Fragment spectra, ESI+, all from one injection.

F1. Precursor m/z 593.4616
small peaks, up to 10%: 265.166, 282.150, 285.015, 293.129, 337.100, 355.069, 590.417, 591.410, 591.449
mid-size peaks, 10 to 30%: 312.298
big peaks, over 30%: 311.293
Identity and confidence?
Best ion formula, uncertain: C32H65O9+. (p = 0.65). Observed at 494 s.
Annotated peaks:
311.293 = C20H39O2+
265.166 = C12H25O6+

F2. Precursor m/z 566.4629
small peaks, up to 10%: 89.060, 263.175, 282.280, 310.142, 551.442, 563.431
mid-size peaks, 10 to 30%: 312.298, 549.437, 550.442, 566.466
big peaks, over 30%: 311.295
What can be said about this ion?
[M+NH4]+ of C30H60O8; a weak lead is CCCCCCCCCCCCCCCCCC(=O)OCCOCCOCCOCCOCCOCCO or something close to it. Class: Fatty Acyls. A better scan would help confirm this. (p = 0.66). Observed at 494 s.
Annotated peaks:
566.466 = C30H64NO8+ precursor
549.437 = C30H61O8+
311.295 = C20H39O2+
282.280 = C18H36NO+
Candidates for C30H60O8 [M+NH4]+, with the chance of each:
CCCCCCCCCCCCCCCCCC(=O)OCCOCCOCCOCCOCCOCCO, p=66%
other, p=34%

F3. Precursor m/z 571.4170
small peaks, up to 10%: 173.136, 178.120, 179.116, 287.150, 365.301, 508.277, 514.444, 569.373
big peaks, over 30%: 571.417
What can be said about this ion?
Best ion formula, uncertain: C30H60NaO8+. This ion alone may not settle the call. Observed at 495 s.

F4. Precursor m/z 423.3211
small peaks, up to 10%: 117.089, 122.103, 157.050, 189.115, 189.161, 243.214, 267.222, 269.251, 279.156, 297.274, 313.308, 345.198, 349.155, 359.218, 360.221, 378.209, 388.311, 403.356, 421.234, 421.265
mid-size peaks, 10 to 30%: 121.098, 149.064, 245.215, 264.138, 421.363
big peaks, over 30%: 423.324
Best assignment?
Best ion formula, uncertain: C29H43O2+. A better scan would help confirm this. Observed at 495 s.

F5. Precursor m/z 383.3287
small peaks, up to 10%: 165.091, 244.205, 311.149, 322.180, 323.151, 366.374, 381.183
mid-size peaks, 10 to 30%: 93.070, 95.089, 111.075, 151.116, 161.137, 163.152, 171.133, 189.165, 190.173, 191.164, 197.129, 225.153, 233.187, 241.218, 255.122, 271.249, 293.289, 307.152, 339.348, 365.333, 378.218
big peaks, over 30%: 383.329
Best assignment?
Best ion formula, uncertain: C27H43O+. A better scan would help confirm this. Much of the strong signal is not assigned to this ion. Observed at 495 s.

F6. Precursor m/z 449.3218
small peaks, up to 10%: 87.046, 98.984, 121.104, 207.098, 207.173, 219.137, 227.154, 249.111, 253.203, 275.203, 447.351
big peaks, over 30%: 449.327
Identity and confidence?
Best ion formula, uncertain: C25H46NaO5+. This ion alone may not settle the call. Observed at 497 s.

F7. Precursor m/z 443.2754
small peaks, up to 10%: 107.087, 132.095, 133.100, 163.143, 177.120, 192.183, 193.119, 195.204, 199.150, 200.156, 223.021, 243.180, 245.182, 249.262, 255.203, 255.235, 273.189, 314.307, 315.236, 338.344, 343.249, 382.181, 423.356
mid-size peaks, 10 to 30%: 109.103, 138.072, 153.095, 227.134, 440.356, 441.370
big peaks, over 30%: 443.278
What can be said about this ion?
Best ion formula, uncertain: C25H40NaO5+. This ion alone may not settle the call. Observed at 499 s.

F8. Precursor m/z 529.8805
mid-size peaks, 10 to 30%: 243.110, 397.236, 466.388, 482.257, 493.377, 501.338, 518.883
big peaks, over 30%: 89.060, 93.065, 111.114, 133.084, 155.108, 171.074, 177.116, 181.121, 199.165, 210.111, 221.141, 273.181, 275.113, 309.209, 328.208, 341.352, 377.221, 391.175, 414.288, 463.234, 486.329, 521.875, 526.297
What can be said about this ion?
Fragments with one fitting formula: 155.108 C9H15O2+, 89.060 C4H9O2+. Formula: undetermined. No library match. Observed at 501 s.

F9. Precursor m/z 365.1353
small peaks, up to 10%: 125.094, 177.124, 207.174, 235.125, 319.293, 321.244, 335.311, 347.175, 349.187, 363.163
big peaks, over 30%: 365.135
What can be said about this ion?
Best ion formula, uncertain: C20H22NaO5+. A better scan would help confirm this. Observed at 502 s.

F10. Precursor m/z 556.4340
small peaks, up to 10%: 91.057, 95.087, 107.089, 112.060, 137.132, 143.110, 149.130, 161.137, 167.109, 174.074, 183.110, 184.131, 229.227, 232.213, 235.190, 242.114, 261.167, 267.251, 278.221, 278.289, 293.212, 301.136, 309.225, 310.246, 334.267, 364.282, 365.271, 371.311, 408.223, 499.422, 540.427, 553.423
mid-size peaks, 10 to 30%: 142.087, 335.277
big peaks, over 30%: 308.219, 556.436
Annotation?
Fragments with one fitting formula: 142.087 C7H12NO2+, 95.087 C7H11+. Formula: undetermined. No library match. Observed at 502 s.

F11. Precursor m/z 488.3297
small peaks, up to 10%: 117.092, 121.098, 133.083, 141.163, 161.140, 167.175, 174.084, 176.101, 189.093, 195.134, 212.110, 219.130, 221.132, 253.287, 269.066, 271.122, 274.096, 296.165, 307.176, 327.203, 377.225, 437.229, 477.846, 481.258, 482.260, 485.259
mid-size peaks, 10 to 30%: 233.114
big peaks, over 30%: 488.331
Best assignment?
Fragments with one fitting formula: 161.140 C6H17N4O+, 141.163 C10H21+, 117.092 C6H13O2+. Formula: undetermined. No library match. Observed at 502 s.

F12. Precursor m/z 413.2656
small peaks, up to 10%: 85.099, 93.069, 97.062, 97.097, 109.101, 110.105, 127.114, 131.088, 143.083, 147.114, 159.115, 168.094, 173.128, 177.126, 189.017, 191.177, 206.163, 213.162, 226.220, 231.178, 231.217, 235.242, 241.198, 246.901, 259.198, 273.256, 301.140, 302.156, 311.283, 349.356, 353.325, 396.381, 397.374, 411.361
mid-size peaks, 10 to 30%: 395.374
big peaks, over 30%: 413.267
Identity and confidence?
Best ion formula, uncertain: C24H38NaO4+. (p = 0.69). Observed at 507 s.
Annotated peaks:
413.267 = C24H38NaO4+ precursor
301.140 = C16H22NaO4+
235.242 = C17H31+
109.101 = C8H13+
97.062 = C4H10NaO+
93.069 = C7H9+
Candidates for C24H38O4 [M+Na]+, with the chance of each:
Diisooctyl phthalate, CC(C)CCCCCOC(=O)c1ccccc1C(=O)OCCCCCC(C)C, p=34%
Dioctyl Phthalate, CCCCCCCCOC(=O)c1ccccc1C(=O)OCCCCCCCC, p=8%
CCCCCCC(C)OC(=O)c1ccccc1C(=O)OC(C)CCCCCC, p=3%
other, p=55%

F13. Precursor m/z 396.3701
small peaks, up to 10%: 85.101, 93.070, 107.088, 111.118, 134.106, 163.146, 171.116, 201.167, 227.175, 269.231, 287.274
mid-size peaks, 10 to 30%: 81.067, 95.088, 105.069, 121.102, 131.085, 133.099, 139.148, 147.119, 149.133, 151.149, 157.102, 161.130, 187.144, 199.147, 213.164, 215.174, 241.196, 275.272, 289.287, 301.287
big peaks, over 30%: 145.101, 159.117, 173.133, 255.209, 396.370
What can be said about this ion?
Best ion formula, uncertain: C29H47+. The selected precursor is its M+1 isotope peak. (p = 0.77). Observed at 508 s.

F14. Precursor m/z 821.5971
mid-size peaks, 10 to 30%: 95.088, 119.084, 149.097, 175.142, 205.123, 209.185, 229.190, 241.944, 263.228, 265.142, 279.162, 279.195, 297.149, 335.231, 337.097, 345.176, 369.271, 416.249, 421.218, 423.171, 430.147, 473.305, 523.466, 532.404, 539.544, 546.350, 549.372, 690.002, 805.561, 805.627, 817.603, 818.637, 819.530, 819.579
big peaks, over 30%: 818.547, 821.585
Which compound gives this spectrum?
Best ion formula, uncertain: C42H86NaO13+. This ion alone may not settle the call. Observed at 509 s.

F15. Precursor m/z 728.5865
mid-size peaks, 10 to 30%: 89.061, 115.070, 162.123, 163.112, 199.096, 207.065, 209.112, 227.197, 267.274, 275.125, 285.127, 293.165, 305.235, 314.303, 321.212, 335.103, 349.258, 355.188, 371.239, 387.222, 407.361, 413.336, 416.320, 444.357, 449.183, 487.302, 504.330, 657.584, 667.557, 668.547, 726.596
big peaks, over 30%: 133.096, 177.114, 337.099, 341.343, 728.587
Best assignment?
Best ion formula, uncertain: C38H82NO11+. A better scan would help confirm this. Observed at 511 s.

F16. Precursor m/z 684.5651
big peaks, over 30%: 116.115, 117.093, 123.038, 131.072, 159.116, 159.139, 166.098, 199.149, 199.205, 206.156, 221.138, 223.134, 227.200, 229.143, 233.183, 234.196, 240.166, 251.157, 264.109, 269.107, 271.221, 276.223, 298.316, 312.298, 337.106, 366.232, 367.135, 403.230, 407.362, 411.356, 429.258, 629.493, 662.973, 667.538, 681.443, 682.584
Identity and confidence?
Best ion formula, uncertain: C36H78NO10+. A better scan would help confirm this. Observed at 512 s.

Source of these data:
Organism or sample type: Homo sapiens
Acquired on: maXis
Study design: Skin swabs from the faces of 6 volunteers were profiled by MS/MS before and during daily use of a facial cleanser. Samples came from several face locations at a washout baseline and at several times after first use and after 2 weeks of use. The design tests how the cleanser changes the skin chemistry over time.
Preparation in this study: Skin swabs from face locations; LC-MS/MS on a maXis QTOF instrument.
Sample: material: facial skin swab; time: day 1, 8 hours after first use; treatment: Colgate facial cleanser
Title: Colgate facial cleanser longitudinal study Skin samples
